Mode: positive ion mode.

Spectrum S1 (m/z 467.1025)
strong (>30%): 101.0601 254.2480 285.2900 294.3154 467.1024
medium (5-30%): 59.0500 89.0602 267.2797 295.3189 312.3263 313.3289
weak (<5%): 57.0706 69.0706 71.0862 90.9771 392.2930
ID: Fragments with one fitting formula: 101.0601 C5H9O2+, 89.0602 C4H9O2+, 59.0500 C3H7O+. No confident formula. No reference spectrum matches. Retention time: 2472 s.

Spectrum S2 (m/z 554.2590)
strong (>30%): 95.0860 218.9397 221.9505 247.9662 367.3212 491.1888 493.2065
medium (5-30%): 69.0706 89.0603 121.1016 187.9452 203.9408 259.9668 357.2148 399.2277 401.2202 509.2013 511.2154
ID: Fragments with one fitting formula: 121.1016 C9H13+, 95.0860 C7H11+, 89.0603 C4H9O2+, 69.0706 C5H9+. No confident formula. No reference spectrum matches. Retention time: 2488 s.

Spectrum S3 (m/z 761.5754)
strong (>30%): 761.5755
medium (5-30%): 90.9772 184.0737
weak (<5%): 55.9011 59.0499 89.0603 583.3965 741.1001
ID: Fragments with one fitting formula: 89.0603 C4H9O2+, 59.0499 C3H7O+. No confident formula. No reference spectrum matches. Retention time: 2602 s.

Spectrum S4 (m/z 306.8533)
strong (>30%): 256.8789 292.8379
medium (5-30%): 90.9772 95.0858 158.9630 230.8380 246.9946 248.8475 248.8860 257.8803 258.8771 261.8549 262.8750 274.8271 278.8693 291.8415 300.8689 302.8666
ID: Fragments with one fitting formula: 95.0858 C7H11+. No confident formula. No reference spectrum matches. Retention time: 2709 s.

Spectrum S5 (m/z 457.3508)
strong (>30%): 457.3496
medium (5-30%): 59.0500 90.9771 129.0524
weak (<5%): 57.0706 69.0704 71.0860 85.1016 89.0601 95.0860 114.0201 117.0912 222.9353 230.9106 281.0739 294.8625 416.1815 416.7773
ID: Fragments with one fitting formula: 117.0912 C6H13O2+, 95.0860 C7H11+, 89.0601 C4H9O2+, 85.1016 C6H13+, 71.0860 C5H11+, 69.0704 C5H9+, 59.0500 C3H7O+, 57.0706 C4H9+. No confident formula. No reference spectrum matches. Retention time: 2821 s.

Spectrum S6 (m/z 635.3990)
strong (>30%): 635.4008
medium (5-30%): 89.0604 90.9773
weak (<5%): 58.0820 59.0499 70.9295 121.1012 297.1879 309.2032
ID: Fragments with one fitting formula: 121.1012 C9H13+, 89.0604 C4H9O2+, 59.0499 C3H7O+. No confident formula. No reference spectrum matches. Retention time: 2904 s.

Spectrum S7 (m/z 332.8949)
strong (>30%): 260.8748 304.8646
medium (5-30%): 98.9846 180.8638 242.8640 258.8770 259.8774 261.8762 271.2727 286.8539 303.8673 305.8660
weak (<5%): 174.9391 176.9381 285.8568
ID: Likely inorganic or metal-containing ion. (p = 0.80). Retention time: 2950 s.

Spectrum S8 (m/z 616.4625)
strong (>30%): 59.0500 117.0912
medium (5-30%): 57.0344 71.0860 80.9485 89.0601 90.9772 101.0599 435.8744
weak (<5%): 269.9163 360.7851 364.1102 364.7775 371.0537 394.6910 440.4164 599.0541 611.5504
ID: Tentative composition C30H66NO11+. Another ion of the same compound would help confirm this. (p = 0.90). Retention time: 2974 s.
Fragment ions: 57.0344 C3H5O+; 59.0500 C3H7O+; 71.0860 C5H11+; 89.0601 C4H9O2+; 101.0599 C5H9O2+; 117.0912 C6H13O2+

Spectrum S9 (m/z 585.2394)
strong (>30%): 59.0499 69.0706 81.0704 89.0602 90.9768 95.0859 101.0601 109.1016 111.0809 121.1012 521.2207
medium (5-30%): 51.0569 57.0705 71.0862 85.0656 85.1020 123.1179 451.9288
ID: Formula candidates: C24H41O16+ (74% of fragment height). Under C24H41O16+: assigned ions: 123.1179 C9H15+, 121.1012 C9H13+, 111.0809 C7H11O+, 109.1016 C8H13+, 101.0601 C5H9O2+, 95.0859 C7H11+, 89.0602 C4H9O2+, 85.1020 C6H13+, 85.0656 C5H9O+, 81.0704 C6H9+, 71.0862 C5H11+, 69.0706 C5H9+, 59.0499 C3H7O+, 57.0705 C4H9+. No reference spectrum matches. Retention time: 2992 s.

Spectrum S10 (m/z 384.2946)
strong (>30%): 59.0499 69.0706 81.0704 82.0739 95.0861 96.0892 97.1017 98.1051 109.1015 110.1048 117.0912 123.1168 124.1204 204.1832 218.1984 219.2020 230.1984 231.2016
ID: Fragments with one fitting formula: 123.1168 C9H15+, 117.0912 C6H13O2+, 109.1015 C8H13+, 97.1017 C7H13+, 95.0861 C7H11+, 81.0704 C6H9+, 69.0706 C5H9+, 59.0499 C3H7O+. No confident formula. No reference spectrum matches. Retention time: 2994 s.

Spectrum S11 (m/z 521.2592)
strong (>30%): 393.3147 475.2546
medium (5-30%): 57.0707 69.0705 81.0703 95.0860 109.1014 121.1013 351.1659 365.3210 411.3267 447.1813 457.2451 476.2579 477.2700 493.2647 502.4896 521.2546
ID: Tentative composition C24H41O12+. (p = 0.88). Retention time: 3000 s.
Fragment ions: 57.0707 C4H9+; 69.0705 C5H9+; 81.0703 C6H9+; 95.0860 C7H11+; 109.1014 C8H13+; 121.1013 C9H13+; 351.1659 C15H27O9+ (C9H14O3 lost); 457.2451 C23H37O9+ (CH2O2 + H2O lost); 475.2546 C23H39O10+ (CH2O2 lost); 477.2700 C23H41O10+ (CO2 lost); 493.2647 C23H41O11+ (CO lost)

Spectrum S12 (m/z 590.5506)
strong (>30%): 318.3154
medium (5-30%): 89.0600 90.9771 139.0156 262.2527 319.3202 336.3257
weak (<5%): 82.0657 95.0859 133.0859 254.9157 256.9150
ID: A weak lead: Cer 38:3;O2, C38H71NO3, [M+H]+. (p = 0.65). Retention time: 3112 s.
Fragment ions: 318.3154 C22H40N+

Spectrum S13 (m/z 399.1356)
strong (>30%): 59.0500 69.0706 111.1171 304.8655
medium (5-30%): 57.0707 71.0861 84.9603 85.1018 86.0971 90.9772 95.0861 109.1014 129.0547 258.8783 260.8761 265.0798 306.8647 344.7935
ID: Fragments with one fitting formula: 111.1171 C8H15+, 109.1014 C8H13+, 95.0861 C7H11+, 86.0971 C5H12N+, 85.1018 C6H13+, 71.0861 C5H11+, 69.0706 C5H9+. No confident formula. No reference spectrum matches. Retention time: 3251 s.

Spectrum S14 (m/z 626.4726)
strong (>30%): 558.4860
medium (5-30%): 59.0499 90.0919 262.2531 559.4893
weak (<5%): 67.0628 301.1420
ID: Fragments with one fitting formula: 90.0919 C4H12NO+, 59.0499 C3H7O+. No confident formula. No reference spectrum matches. Retention time: 3358 s.

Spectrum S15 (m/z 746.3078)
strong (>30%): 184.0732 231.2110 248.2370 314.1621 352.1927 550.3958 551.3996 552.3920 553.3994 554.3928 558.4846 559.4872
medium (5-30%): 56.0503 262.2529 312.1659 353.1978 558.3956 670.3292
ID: Fragments with one fitting formula: 56.0503 C3H6N+. No confident formula. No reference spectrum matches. Retention time: 3369 s.

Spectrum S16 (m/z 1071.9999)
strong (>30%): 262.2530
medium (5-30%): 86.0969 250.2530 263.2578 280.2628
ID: Probably Cer 34:2;O2, C34H65NO3, as [2M+H]+. Another ion of the same compound would help confirm this. (p = 0.85). Retention time: 3399 s.
Fragment ions: 86.0969 C5H12N+; 250.2530 C17H32N+; 262.2530 C18H32N+

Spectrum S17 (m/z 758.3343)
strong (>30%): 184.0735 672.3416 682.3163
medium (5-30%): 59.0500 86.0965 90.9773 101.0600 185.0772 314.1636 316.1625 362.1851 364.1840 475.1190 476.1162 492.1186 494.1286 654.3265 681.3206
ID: Fragments with one fitting formula: 101.0600 C5H9O2+, 86.0965 C5H12N+. No confident formula. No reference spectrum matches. Retention time: 3422 s.

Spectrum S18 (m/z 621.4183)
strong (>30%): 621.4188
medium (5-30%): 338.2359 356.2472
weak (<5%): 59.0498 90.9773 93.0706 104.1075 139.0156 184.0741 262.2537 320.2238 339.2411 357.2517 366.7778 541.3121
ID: Tentative composition C30H62NaO11+. Another ion of the same compound would help confirm this. Retention time: 3437 s.

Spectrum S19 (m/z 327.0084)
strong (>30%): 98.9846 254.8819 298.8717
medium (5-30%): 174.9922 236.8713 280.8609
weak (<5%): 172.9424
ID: Tentative composition C9H19Cl3O4P+. Class: Organic phosphoric acids and derivatives. (p = 0.66). Retention time: 3539 s.
Ranked candidates for C9H18Cl3O4P [M+H]+: Tris(1-chloro-2-propyl)phosphate, CC(CCl)OP(=O)(OC(C)CCl)OC(C)CCl, p=0.22; not listed, p=0.78

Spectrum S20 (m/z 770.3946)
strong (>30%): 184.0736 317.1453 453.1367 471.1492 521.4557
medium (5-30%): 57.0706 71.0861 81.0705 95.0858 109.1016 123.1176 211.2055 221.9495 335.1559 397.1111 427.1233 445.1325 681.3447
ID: Fragments with one fitting formula: 123.1176 C9H15+, 109.1016 C8H13+, 95.0858 C7H11+, 81.0705 C6H9+, 71.0861 C5H11+, 57.0706 C4H9+. No confident formula. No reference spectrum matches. Retention time: 3572 s.

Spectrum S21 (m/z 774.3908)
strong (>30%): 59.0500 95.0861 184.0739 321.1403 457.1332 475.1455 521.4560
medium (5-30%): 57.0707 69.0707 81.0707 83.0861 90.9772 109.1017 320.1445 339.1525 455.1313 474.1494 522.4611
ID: Fragments with one fitting formula: 109.1017 C8H13+, 95.0861 C7H11+, 83.0861 C6H11+, 81.0707 C6H9+, 69.0707 C5H9+. No confident formula. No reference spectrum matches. Retention time: 3664 s.

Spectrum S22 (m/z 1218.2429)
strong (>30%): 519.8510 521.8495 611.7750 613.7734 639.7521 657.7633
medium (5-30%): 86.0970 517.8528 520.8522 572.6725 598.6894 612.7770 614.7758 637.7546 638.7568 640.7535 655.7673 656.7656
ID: Fragments with one fitting formula: 86.0970 C5H12N+. No confident formula. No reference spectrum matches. Retention time: 3745 s.

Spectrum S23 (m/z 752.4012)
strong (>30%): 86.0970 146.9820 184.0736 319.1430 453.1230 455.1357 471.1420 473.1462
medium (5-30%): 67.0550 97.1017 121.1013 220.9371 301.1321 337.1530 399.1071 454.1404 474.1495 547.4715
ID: Fragments with one fitting formula: 121.1013 C9H13+, 97.1017 C7H13+, 86.0970 C5H12N+, 67.0550 C5H7+. No confident formula. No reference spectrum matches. Retention time: 3795 s.

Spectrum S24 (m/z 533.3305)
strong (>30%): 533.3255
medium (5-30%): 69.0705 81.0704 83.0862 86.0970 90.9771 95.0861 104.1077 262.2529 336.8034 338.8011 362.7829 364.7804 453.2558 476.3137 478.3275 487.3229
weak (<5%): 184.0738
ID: Fragments with one fitting formula: 104.1077 C5H14NO+, 95.0861 C7H11+, 86.0970 C5H12N+, 83.0862 C6H11+, 81.0704 C6H9+, 69.0705 C5H9+. No confident formula. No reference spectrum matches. Retention time: 3880 s.

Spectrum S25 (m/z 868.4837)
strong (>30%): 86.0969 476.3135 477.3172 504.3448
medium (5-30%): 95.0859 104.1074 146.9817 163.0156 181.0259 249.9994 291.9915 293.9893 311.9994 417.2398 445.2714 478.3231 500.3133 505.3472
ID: Fragments with one fitting formula: 104.1074 C5H14NO+, 95.0859 C7H11+, 86.0969 C5H12N+. No confident formula. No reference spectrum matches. Retention time: 3936 s.

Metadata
Sample origin: Bathymodiolus puteoserpentis
Mass spectrometer: Q Exactive
Preparation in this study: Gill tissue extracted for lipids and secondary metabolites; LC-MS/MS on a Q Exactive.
Material: gill tissue
Title: Bathymodiolus comp
MassIVE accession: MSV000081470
